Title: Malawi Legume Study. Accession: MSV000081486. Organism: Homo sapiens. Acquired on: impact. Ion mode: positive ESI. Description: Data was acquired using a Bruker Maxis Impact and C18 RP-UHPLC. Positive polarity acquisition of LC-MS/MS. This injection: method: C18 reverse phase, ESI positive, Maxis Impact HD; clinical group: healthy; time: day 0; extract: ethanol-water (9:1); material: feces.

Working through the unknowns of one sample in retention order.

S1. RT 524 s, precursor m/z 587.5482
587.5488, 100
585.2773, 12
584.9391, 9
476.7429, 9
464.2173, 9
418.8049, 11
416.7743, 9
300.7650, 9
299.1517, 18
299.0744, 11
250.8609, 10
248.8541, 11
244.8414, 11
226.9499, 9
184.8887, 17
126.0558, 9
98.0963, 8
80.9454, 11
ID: Tentative composition C36H72N2NaO2+. This ion alone may not settle the call.

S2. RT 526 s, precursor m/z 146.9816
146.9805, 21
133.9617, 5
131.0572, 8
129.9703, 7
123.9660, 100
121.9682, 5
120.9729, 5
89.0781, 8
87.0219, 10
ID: Reads as inorganic or metal-containing ion. (p = 0.80)

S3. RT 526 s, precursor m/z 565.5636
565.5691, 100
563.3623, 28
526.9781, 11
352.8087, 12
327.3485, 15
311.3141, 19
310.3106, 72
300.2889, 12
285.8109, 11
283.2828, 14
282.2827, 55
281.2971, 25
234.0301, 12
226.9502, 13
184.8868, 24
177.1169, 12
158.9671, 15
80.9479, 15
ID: Tentative composition C36H73N2O2+. This scan alone may not settle the call.

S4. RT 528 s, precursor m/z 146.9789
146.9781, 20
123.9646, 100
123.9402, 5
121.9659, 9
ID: Reads as inorganic or metal-containing ion. (p = 0.80)

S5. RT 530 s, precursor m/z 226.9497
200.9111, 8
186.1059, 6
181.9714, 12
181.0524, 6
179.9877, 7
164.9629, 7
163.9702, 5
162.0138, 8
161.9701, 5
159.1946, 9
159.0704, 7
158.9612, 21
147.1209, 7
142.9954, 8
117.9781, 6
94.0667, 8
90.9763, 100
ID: Reads as salt cluster ion (C3H3O6Na4+). This scan alone may not settle the call. (p = 0.92)

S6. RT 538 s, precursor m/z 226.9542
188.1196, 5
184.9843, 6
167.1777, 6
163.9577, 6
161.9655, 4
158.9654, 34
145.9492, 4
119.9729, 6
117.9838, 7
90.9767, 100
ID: Reads as inorganic or metal-containing ion. (p = 0.80)

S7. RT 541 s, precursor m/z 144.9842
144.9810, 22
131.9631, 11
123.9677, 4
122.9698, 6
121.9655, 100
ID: Tentative composition C5H2N2NaS+. This scan alone may not settle the call. Much of the strong signal is not assigned to this ion.

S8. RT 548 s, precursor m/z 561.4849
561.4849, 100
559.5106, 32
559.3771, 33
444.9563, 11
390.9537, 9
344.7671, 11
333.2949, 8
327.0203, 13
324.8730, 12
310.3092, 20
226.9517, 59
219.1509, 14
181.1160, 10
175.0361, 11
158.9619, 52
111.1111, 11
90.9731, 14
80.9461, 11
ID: Tentative composition C34H66NaO4+. This ion alone may not settle the call. Much of the strong signal is not assigned to this ion.

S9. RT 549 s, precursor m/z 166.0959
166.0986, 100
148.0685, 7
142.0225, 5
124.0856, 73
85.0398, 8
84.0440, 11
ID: Losses from the precursor: C2H2O to 124.0856. Fragments with one fitting formula: 85.0398 C3H5N2O+, 84.0440 C4H6NO+.

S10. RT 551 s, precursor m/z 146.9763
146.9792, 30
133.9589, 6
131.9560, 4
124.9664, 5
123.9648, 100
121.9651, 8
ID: Reads as inorganic or metal-containing ion. (p = 0.80)

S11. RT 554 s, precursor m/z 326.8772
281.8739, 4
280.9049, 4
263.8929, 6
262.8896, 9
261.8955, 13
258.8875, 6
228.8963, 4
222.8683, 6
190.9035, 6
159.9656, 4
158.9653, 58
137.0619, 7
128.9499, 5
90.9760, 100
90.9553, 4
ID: Reads as salt cluster ion (C2H4O4Cl2F3Na3K+). This scan alone may not settle the call. (p = 0.92)

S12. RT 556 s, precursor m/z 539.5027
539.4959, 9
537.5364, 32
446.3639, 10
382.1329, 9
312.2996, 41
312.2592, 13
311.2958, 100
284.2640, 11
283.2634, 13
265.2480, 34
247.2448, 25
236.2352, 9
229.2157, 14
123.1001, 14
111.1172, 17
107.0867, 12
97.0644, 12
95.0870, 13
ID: Tentative composition C34H67O4+.

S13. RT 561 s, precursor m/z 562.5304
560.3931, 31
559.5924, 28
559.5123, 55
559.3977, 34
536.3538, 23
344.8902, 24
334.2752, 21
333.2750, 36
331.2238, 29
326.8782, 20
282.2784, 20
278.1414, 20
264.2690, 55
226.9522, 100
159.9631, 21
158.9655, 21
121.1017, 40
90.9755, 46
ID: Fragments with one fitting formula: 121.1017 C9H13+.

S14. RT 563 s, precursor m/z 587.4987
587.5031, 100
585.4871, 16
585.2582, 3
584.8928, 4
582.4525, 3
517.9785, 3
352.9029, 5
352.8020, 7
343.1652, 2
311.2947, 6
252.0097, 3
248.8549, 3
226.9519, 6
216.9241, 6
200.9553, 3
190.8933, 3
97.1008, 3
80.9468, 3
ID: Tentative composition C36H68NaO4+. This scan alone may not settle the call.

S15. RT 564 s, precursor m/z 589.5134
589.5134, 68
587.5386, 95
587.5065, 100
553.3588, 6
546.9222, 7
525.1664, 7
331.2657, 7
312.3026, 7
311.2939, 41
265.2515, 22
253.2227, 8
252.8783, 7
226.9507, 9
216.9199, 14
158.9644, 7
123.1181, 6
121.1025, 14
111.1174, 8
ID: Tentative composition C36H70NaO4+. This scan alone may not settle the call.

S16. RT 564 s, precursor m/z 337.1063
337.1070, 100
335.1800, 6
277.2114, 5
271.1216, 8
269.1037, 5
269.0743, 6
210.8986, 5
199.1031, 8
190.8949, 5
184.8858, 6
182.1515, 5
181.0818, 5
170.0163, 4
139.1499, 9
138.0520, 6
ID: Tentative composition C20H17O5+. This scan alone may not settle the call.

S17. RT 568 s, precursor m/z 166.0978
166.0975, 100 precursor
151.0135, 5
149.0873, 6
148.0876, 6 C8H10N3+ (H2O lost)
147.0900, 6
138.0532, 4
137.0729, 6
125.0834, 8
124.0868, 48 C6H10N3+ (C2H2O lost)
121.9720, 4
101.9474, 5
83.0600, 8 C4H7N2+ (C4H5NO lost)
80.9455, 5
ID: Tentative composition C8H12N3O+. This scan alone may not settle the call. (p = 0.56).
Possible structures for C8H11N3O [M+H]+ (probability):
- N-(2,5-dimethylpyrimidin-4-yl)acetamide, CC(=O)Nc1nc(C)ncc1C (in silico) 0.04
- N-(2,6-dimethylpyrimidin-4-yl)acetamide, CC(=O)Nc1cc(C)nc(C)n1 (in silico) 0.03
- N-(4,6-dimethylpyrimidin-2-yl)acetamide, CC(=O)Nc1nc(C)cc(C)n1 0.03
- something else 0.90

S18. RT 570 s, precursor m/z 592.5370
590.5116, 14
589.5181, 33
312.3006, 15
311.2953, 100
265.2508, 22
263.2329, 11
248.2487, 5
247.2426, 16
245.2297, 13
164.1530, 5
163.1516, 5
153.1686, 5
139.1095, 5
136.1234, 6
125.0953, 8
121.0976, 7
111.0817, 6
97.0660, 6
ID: Tentative composition C38H71O4+. What was isolated is the M+1 isotope of that ion. (p = 0.84)

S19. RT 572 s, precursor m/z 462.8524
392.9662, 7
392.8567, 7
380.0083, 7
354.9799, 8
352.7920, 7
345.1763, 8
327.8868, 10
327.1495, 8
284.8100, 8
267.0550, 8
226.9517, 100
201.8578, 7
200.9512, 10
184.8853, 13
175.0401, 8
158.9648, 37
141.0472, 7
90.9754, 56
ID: Reads as salt cluster ion (C4H8O10Cl2Na6K+). This scan alone may not settle the call. (p = 0.84)

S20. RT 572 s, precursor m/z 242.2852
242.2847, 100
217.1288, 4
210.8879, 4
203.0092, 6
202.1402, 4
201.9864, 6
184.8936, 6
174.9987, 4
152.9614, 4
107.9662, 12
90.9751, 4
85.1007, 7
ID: Tentative composition C16H36N+.

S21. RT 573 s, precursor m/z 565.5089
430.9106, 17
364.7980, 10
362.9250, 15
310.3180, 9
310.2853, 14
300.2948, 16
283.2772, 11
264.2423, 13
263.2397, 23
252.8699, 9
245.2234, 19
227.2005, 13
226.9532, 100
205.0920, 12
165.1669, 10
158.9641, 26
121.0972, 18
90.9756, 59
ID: Unassigned.

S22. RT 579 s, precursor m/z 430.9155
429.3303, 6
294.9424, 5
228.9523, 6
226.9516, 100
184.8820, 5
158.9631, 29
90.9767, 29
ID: Reads as inorganic or metal-containing ion. (p = 0.80)

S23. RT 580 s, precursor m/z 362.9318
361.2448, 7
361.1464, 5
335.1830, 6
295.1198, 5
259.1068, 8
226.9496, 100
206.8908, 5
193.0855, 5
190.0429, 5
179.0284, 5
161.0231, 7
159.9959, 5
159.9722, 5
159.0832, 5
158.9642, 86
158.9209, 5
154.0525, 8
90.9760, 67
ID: Reads as inorganic or metal-containing ion. (p = 0.80)

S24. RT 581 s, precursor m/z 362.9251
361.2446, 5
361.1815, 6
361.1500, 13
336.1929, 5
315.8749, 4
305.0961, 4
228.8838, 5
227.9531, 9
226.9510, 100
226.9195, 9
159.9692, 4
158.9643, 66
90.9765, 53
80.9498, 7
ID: Reads as inorganic or metal-containing ion. (p = 0.80)

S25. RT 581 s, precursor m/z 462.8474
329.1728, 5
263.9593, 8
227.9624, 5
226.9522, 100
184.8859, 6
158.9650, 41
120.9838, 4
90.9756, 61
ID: Reads as inorganic or metal-containing ion. This scan alone may not settle the call. (p = 0.68)
